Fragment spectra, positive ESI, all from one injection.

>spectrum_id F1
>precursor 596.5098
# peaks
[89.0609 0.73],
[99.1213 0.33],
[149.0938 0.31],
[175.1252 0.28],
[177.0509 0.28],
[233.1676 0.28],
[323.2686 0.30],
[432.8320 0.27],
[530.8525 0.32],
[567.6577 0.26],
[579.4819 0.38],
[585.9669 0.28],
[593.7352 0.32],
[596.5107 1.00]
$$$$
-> Composition C32H70NO8+; not identified further. This scan alone may not settle the call. Some main peaks are unassigned, so the spectrum may be mixed. Observed at 8.9 min.

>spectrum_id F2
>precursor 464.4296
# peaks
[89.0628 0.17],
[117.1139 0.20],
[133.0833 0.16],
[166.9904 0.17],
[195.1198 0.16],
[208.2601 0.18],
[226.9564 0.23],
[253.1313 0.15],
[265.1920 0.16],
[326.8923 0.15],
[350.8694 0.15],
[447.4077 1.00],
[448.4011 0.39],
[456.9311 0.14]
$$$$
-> Tentative composition C26H58NO5+. This scan alone may not settle the call. Some main peaks are unassigned, so the spectrum may be mixed. Observed at 8.9 min.

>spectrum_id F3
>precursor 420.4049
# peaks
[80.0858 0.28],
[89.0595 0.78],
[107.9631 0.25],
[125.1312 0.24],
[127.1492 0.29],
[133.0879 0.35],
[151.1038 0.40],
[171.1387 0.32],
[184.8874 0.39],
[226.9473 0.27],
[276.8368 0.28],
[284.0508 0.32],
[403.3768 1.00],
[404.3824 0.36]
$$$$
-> Tentative composition C24H54NO4+. Some main peaks are unassigned, so the spectrum may be mixed. Observed at 8.9 min.

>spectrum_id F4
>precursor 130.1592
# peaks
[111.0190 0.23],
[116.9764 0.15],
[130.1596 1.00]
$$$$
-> Tentative composition C8H20N+. This scan alone may not settle the call. Observed at 9.0 min.

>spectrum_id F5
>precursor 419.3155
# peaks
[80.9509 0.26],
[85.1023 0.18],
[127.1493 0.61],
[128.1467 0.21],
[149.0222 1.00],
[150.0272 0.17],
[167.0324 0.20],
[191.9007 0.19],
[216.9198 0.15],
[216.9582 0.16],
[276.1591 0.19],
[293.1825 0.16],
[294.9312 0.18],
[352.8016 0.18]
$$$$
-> Tentative composition C26H43O4+. Some main peaks are unassigned, so the spectrum may be mixed. Observed at 9.1 min.

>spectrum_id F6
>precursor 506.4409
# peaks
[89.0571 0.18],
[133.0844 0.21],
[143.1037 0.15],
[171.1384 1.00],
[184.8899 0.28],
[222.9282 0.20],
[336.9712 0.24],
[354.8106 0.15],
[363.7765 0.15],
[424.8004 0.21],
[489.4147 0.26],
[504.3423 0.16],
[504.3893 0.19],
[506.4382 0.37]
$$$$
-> Tentative composition C28H60NO6+. Some main peaks are unassigned, so the spectrum may be mixed. Observed at 9.1 min.

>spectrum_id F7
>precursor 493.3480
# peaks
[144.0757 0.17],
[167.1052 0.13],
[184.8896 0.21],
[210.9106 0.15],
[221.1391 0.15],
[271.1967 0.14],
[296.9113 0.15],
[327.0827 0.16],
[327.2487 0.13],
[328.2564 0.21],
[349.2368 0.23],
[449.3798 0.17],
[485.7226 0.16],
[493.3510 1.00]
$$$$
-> Tentative composition C27H50NaO6+. This ion alone may not settle the call. Some main peaks are unassigned, so the spectrum may be mixed. Observed at 9.2 min.

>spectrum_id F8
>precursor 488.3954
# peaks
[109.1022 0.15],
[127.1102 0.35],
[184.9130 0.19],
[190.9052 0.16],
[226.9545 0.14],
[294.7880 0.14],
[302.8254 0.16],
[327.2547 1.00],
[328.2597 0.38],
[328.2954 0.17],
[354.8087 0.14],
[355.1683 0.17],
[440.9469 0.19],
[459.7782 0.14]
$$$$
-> Tentative composition C27H54NO6+. Observed at 9.3 min.

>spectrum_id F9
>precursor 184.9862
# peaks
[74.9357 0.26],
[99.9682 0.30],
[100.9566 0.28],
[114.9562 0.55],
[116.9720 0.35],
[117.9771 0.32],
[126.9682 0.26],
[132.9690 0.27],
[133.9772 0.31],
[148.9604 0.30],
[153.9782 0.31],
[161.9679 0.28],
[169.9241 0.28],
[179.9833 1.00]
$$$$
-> Likely inorganic or metal-containing ion. This scan alone may not settle the call. Observed at 9.3 min.

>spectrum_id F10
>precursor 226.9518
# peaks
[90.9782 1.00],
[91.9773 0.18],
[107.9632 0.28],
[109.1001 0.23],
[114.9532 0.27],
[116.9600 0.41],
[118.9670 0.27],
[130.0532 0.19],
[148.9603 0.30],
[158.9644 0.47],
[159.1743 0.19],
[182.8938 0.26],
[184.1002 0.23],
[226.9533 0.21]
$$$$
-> Likely salt cluster ion: C3HO4F3Na3+. This scan alone may not settle the call. Observed at 9.3 min.

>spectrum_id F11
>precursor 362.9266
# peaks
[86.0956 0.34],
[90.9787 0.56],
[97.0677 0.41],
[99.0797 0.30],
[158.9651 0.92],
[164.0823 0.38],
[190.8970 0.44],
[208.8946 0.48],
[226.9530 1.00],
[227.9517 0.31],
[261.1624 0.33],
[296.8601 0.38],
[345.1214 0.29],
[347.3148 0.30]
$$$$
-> Likely inorganic or metal-containing ion. This scan alone may not settle the call. Observed at 9.4 min.

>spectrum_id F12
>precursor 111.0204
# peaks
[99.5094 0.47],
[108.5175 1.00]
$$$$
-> Tentative composition C2H8O3P+. This scan alone may not settle the call. Some main peaks are unassigned, so the spectrum may be mixed. Observed at 9.5 min.

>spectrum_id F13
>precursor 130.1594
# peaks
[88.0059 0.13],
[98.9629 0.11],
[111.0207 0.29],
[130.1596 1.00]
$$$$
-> Tentative composition C8H20N+. This scan alone may not settle the call. Observed at 9.5 min.

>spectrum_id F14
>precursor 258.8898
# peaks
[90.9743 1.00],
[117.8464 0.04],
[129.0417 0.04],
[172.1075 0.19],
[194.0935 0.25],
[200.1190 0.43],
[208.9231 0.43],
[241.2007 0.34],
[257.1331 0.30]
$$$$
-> Likely inorganic or metal-containing ion. This scan alone may not settle the call. Observed at 9.5 min.

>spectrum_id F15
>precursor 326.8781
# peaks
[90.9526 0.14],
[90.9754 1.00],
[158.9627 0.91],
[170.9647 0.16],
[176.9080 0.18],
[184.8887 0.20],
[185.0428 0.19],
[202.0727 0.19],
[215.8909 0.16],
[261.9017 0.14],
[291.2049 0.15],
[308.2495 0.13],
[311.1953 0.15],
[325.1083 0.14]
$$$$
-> Likely inorganic or metal-containing ion. This scan alone may not settle the call. Observed at 9.8 min.

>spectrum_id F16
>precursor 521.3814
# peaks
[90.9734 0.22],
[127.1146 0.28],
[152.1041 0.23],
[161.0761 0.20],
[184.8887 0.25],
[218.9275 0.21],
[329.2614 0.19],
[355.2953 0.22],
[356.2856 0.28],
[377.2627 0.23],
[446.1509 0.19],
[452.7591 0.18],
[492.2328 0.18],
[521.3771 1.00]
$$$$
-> Tentative composition C29H54NaO6+. This ion alone may not settle the call. Some main peaks are unassigned, so the spectrum may be mixed. Observed at 9.8 min.

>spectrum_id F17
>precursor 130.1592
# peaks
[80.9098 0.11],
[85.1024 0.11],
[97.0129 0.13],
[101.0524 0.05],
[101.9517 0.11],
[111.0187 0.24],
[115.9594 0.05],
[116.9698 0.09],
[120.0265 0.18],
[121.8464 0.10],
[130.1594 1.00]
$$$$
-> Tentative composition C8H20N+. Observed at 9.8 min.

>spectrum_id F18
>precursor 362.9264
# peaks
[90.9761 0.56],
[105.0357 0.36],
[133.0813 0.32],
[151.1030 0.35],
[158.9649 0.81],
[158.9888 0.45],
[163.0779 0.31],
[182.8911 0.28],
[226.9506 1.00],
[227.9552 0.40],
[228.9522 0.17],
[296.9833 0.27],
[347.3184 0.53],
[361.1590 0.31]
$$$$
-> Likely inorganic or metal-containing ion. This scan alone may not settle the call. Observed at 9.9 min.

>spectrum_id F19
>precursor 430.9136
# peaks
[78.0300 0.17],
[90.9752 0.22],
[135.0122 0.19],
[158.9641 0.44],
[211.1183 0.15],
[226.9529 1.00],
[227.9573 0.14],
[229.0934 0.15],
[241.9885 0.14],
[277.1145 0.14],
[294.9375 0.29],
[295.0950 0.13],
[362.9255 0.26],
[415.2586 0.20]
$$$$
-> Likely inorganic or metal-containing ion. This scan alone may not settle the call. Observed at 9.9 min.

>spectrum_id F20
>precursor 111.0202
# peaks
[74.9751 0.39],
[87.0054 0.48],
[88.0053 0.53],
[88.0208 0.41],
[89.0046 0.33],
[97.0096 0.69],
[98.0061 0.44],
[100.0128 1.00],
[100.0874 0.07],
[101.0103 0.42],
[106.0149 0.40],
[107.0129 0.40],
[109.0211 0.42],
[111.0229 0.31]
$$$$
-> Tentative composition C2H8O3P+. This scan alone may not settle the call. Some main peaks are unassigned, so the spectrum may be mixed. Observed at 10.0 min.

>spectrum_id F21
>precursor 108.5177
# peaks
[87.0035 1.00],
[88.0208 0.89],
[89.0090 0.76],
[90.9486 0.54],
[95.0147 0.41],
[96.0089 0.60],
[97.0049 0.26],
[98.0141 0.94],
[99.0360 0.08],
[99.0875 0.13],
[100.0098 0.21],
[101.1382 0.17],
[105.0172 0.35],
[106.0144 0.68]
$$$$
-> No confident formula. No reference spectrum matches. Observed at 10.0 min.

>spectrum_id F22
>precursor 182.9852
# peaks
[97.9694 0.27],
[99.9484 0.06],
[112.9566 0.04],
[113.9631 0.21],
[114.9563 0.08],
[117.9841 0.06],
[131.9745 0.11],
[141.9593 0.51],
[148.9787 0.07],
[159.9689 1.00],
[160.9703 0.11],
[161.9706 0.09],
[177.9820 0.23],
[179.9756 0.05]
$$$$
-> Likely inorganic or metal-containing ion. Observed at 10.0 min.

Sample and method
Sample origin: Homo sapiens
Acquired on: maXis
Treatment: personal products resumed
Material: skin swab, Arm
Method: C18 positive ESI, maXis Q-TOF
Time: week 9
Clinical group: healthy
Project: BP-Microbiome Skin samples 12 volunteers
